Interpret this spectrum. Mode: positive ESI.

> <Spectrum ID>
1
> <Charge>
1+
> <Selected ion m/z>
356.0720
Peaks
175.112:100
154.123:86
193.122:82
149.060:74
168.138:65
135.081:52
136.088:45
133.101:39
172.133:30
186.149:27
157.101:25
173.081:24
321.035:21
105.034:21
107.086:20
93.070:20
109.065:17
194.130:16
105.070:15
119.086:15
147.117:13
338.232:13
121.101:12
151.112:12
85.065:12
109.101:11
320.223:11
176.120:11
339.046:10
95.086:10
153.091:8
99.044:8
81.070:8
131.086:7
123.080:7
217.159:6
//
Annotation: Candidate ion formulas, none certain: C16H19ClNO4S+ 0.35. Precursor loses NH3 to 339.046, H2O + NH3 to 321.035. By mass alone: 154.123 C9H16NO+, 153.091 C9H13O2+, 151.112 C10H15O+, 147.117 C11H15+, 135.081 C9H11O+, 133.101 C10H13+, 131.086 C10H11+, 123.080 C8H11O+, 121.101 C9H13+, 119.086 C9H11+, 109.101 C8H13+, 109.065 C7H9O+, 107.086 C8H11+, 105.070 C8H9+, 99.044 C5H7O2+, 95.086 C7H11+, 93.070 C7H9+, 85.065 C5H9O+, 81.070 C6H9+. It comes off at 7.9 min.

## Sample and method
Source given for the study: environmental samples
Mass spectrometer: Q Exactive
Study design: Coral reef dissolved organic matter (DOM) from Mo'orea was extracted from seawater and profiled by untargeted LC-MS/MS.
Setting: coral reef, Mo'orea
Material: seawater DOM (PPL extract)
Method: Q Exactive LC-MS/MS, PPL extract
Study: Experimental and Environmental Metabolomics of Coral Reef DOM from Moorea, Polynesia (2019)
